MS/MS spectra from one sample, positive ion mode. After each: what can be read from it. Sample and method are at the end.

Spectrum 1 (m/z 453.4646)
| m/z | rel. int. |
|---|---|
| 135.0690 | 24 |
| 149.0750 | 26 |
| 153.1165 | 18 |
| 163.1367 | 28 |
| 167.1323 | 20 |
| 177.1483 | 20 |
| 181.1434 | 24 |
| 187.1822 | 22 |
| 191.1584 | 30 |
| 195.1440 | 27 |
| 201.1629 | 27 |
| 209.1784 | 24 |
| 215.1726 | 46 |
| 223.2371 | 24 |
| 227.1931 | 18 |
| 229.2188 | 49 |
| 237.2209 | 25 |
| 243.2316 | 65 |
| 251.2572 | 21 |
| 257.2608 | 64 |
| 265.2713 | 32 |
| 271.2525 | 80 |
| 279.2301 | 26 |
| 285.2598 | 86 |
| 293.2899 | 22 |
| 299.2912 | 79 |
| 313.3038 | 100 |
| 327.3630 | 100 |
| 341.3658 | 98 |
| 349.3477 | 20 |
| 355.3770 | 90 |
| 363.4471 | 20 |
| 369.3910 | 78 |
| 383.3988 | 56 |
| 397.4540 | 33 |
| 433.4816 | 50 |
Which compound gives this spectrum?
Best ion formula, uncertain: C30H61O2+. Some main peaks are unassigned, so the spectrum may be mixed. Eluted at 66.0 min.

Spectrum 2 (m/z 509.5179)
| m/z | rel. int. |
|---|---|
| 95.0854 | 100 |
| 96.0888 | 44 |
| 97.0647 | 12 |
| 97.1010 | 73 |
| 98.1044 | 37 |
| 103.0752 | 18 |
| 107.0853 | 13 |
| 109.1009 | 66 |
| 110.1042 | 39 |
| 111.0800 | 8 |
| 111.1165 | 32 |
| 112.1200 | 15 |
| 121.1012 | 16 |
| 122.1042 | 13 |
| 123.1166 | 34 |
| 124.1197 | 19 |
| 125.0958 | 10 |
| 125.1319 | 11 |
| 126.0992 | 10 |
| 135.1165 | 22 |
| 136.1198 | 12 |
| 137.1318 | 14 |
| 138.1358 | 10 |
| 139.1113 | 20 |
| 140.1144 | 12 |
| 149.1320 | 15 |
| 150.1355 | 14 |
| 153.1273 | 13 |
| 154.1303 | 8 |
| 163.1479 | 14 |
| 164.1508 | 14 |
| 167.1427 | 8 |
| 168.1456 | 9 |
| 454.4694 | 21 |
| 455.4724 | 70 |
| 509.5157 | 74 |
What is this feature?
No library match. No formula scored well. By mass alone: 163.1479 C12H19+, 153.1273 C10H17O+, 149.1320 C11H17+, 137.1318 C10H17+, 135.1165 C10H15+, 125.1319 C9H17+, 123.1166 C9H15+, 121.1012 C9H13+, 111.1165 C8H15+, 109.1009 C8H13+, 107.0853 C8H11+, 103.0752 C5H11O2+, 97.1010 C7H13+, 97.0647 C6H9O+, 95.0854 C7H11+. Eluted at 66.1 min.

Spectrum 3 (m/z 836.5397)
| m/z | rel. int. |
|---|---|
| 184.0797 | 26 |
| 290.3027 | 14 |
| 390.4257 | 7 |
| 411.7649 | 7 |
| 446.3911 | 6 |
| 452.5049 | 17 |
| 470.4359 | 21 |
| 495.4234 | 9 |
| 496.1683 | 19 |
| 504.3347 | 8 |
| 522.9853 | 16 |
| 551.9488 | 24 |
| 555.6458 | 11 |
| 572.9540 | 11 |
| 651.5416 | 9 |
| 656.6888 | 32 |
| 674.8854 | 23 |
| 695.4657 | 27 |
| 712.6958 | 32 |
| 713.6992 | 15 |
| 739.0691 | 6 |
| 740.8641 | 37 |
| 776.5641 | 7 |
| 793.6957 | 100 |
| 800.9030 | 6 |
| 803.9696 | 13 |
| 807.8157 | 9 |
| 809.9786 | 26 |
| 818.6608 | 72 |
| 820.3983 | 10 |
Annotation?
Best ion formula, uncertain: C46H79NO10P+. Eluted at 66.4 min.

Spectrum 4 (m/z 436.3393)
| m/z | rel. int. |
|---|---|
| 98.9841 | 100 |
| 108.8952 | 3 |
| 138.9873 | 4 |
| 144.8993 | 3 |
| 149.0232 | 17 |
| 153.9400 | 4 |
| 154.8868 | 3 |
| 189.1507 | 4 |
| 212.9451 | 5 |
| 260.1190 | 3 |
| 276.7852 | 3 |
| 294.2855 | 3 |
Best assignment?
Best ion formula, uncertain: C26H46NO4+. Some main peaks are unassigned, so the spectrum may be mixed. Eluted at 66.5 min.

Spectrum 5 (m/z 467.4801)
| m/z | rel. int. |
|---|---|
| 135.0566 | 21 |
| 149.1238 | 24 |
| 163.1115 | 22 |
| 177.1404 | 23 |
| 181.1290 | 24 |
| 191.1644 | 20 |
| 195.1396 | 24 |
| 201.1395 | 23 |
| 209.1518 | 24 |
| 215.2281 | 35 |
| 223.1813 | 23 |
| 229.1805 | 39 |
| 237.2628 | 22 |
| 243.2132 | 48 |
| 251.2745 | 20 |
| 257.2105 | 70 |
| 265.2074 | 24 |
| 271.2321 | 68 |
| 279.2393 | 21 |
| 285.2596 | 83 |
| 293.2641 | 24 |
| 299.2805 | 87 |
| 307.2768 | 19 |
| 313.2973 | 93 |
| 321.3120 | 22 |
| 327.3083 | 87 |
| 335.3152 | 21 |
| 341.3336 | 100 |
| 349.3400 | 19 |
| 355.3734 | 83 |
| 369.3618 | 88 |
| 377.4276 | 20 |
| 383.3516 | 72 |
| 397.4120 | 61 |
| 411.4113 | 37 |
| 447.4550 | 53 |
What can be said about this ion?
Best ion formula, uncertain: C31H63O2+. A better scan would help confirm this. Some main peaks are unassigned, so the spectrum may be mixed. Eluted at 66.9 min.

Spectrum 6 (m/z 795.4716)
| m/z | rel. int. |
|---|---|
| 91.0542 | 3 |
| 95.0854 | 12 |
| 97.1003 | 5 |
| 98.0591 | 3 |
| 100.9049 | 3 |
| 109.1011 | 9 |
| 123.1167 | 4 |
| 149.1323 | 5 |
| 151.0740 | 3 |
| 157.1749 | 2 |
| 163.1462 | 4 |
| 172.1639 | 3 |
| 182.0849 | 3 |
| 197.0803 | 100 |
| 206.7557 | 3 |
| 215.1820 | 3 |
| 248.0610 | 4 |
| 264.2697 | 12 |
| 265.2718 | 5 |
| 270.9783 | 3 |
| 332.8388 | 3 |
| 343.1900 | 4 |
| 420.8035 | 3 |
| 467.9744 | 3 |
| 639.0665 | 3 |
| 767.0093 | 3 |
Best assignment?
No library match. No formula scored well. By mass alone: 149.1323 C11H17+, 109.1011 C8H13+, 97.1003 C7H13+, 95.0854 C7H11+. Eluted at 67.0 min.

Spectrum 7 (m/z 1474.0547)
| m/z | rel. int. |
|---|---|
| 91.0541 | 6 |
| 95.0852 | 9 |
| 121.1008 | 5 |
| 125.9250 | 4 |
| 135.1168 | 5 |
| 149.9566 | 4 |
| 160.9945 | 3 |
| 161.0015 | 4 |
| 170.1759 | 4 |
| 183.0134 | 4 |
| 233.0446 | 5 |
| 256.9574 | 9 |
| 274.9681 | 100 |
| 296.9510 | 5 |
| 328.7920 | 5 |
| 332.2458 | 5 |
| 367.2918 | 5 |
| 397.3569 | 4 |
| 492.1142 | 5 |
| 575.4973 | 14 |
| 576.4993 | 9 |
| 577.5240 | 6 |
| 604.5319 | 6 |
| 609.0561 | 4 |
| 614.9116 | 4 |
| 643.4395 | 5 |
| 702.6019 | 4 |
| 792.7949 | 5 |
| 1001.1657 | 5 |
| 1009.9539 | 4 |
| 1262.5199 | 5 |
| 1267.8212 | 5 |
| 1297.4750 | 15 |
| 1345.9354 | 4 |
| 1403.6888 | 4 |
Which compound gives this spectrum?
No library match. No formula scored well. By mass alone: 135.1168 C10H15+, 121.1008 C9H13+, 95.0852 C7H11+, 91.0541 C7H7+. Eluted at 67.4 min.

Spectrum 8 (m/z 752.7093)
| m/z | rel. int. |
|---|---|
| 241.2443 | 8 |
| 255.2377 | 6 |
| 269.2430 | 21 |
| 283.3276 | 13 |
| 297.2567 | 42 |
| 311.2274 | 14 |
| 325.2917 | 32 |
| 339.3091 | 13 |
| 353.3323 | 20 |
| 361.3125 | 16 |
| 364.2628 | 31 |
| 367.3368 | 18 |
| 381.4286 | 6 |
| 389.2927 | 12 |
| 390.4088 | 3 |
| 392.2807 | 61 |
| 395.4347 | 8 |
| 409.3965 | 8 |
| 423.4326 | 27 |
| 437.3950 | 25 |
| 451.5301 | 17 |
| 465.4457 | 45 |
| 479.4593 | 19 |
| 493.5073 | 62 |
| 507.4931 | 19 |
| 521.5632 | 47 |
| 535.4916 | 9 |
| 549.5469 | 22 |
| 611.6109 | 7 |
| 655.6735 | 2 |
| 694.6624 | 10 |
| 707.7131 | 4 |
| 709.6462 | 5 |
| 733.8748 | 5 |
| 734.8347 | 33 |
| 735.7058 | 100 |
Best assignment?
Best ion formula, uncertain: C47H94NO5+. Eluted at 67.5 min.

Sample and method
Organism or sample type: Mus musculus
Instrument: LTQ Orbitrap Velos
Sample: material: brain cortex; treatment: mock (PBS); strain: C57BL/6J; extract: MPLEx chloroform/methanol, lipid phase; time: 4 days; method: LC-MS/MS lipidomics, positive mode, C18 150 mm
Study: Mouse cortex lipidome response to West Nile Virus
Keywords: omics, lipidomics, WNV
